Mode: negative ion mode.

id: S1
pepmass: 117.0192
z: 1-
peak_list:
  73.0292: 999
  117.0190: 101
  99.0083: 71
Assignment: Likely Succinic acid, O=C(O)CCC(=O)O (C4H6O4, [M-H]-). Confidence 0.77. Eluted at 2.5 min. Collision energy 35.
Assigned peaks: m/z 73.0292 C3H5O2-; m/z 99.0083 C4H3O3-; m/z 117.0190 C4H5O4- precursor
Structure candidates for C4H6O4 [M-H]-, most likely first: Succinic acid, O=C(O)CCC(=O)O (0.77); other (0.23)

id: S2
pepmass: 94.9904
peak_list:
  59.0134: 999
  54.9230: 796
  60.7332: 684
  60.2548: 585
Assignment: Ion formula probably C2H4ClO2-. A better scan would help confirm this. Some main peaks are unassigned, so the spectrum may be mixed. Eluted at 2.5 min. Collision energy 35.

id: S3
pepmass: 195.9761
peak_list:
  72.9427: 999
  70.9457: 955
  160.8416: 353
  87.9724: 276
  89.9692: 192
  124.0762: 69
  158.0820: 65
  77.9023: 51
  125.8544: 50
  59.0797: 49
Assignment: Likely inorganic or metal-containing ion. Confidence 0.80. Eluted at 2.5 min. Collision energy 35.

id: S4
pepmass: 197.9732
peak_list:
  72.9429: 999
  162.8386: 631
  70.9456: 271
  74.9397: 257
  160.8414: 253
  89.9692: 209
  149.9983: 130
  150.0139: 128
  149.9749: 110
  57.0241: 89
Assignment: Likely inorganic or metal-containing ion. Confidence 0.80. Eluted at 2.5 min. Collision energy 35.

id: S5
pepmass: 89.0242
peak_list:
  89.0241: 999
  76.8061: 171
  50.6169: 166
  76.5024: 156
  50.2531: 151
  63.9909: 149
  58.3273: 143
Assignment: Ion formula probably C3H5O3-. A better scan would help confirm this. Eluted at 2.5 min. Collision energy 35.

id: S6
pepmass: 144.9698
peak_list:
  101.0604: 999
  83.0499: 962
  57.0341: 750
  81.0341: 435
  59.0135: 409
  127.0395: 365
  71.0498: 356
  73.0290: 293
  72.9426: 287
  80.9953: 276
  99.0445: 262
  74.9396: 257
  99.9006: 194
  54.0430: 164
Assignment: No formula scored well. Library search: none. The spectrum may be mixed. Eluted at 2.5 min. Collision energy 35.

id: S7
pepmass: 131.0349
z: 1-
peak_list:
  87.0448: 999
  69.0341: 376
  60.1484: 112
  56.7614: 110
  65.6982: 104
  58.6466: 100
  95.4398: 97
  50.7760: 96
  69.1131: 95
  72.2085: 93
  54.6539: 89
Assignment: Ion C5H7O4-, likely [M-H]- of C5H8O4; structure open. Confidence 0.96. Eluted at 2.5 min. Collision energy 35.
Assigned peaks: m/z 69.0341 C4H5O-; m/z 87.0448 C4H7O2-
Structure candidates for C5H8O4 [M-H]-, most likely first: 2-hydroxy-2-methyl-3-oxobutanoic acid, CC(=O)C(C)(O)C(=O)O (0.14); Glutaric acid, O=C(O)CCCC(=O)O (0.09); Methylsuccinic acid, CC(CC(=O)O)C(=O)O (0.07); Dimethylmalonic acid, CC(C)(C(=O)O)C(=O)O (0.06); other (0.64)

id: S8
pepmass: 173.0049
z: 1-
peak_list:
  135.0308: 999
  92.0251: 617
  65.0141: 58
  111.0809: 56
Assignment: Ion C5H4ClN4O-, likely [M-H]- of C5H5ClN4O; structure open. The selected precursor is its M+2 isotope peak. Confidence 0.81. Eluted at 2.5 min. Collision energy 35.

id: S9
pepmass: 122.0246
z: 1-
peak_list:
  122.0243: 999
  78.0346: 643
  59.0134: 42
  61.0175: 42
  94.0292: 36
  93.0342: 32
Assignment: Tentatively nicotinic acid, O=C(O)c1cccnc1 (C6H5NO2, [M-H]-). Confidence 0.52. Eluted at 2.5 min. Collision energy 35.
Assigned peaks: m/z 78.0346 C5H4N-; m/z 94.0292 C5H4NO-; m/z 122.0243 C6H4NO2- precursor
Structure candidates for C6H5NO2 [M-H]-, most likely first: nicotinic acid, O=C(O)c1cccnc1 (0.52); Isonicotinic acid, O=C(O)c1ccncc1 (0.06); 2-hydroxyazepin-4-one, O=c1cccnc(O)c1 (0.06); other (0.36)

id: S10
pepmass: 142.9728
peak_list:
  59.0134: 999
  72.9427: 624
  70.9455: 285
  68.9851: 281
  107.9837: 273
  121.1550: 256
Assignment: Likely inorganic or metal-containing ion. Confidence 0.80. The spectrum may be mixed. Eluted at 2.5 min. Collision energy 35.

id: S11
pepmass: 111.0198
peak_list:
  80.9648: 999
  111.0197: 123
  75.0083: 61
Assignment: Ion formula C4H3N2O2-; adduct and structure open. May be an in-source fragment. Some main peaks are unassigned, so the spectrum may be mixed. The spectrum may be mixed. Eluted at 2.6 min. Collision energy 35.

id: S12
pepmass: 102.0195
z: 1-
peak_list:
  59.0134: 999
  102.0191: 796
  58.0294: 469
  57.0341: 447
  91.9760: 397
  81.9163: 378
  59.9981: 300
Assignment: Ion C3H4NO3-, likely [M-H]- of C3H5NO3; structure open. Eluted at 2.6 min. Collision energy 35.

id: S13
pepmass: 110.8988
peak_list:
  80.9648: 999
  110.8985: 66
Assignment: Likely inorganic or metal-containing ion. Confidence 0.80. The spectrum may be mixed. Eluted at 2.6 min. Collision energy 35.

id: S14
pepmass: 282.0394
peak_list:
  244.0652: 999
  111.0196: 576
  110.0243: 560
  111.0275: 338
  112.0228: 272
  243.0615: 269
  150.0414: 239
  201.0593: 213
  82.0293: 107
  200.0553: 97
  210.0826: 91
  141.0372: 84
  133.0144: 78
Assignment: No formula scored well. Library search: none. Eluted at 2.6 min. Collision energy 35.

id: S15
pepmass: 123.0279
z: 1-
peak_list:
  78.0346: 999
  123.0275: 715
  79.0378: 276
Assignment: Ion C6H4NO2-, likely [M-H]- of C6H5NO2; structure open. The selected precursor is its M+1 isotope peak. Confidence 0.92. Eluted at 2.6 min. Collision energy 35.

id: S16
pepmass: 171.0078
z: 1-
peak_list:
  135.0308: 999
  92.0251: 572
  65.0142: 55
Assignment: Ion formula C5H4ClN4O-; adduct and structure open. Confidence 1.00. Eluted at 2.6 min. Collision energy 35.
Assigned peaks: m/z 65.0142 C3HN2-; m/z 92.0251 C4H2N3-; m/z 135.0308 C5H3N4O-
Structure candidates for C5H4N4O [M+Cl]-, most likely first: Hypoxanthine, Oc1ncnc2nc[nH]c12 (0.30); other (0.70)

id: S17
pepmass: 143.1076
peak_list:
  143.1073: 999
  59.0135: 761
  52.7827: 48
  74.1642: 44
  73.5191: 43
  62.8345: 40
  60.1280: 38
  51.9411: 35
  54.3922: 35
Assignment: Ion C8H15O2-, likely [M-H]- of C8H16O2; structure open. A better scan would help confirm this. Confidence 0.76. Eluted at 2.6 min. Collision energy 35.
Assigned peaks: m/z 59.0135 C2H3O2-; m/z 143.1073 C8H15O2- precursor
Structure candidates for C8H16O2 [M-H]-, most likely first: Hexyl acetate, CCCCCCOC(C)=O (0.22); other (0.78)

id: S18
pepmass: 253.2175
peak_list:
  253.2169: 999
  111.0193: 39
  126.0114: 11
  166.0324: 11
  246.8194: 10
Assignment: Ion formula probably C16H29O2-. A better scan would help confirm this. Eluted at 2.6 min. Collision energy 35.

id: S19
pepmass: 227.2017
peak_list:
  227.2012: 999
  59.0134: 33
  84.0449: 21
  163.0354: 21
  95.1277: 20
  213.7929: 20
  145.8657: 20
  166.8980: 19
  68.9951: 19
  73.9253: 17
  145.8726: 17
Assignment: Ion formula C14H27O2-; adduct and structure open. Eluted at 2.6 min. Collision energy 35.

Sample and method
Organism or sample type: Vibrio cholerae
Mass spectrometer: Thermo Fusion Orbitrap
Study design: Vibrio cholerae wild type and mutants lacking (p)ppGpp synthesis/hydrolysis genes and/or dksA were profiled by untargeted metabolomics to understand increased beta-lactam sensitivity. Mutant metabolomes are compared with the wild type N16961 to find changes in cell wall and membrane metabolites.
Sample: material: bacterial cells; strain: N16961 background; method: hilic neg; factor: mutanat; sample source: Bacterial origin
Title: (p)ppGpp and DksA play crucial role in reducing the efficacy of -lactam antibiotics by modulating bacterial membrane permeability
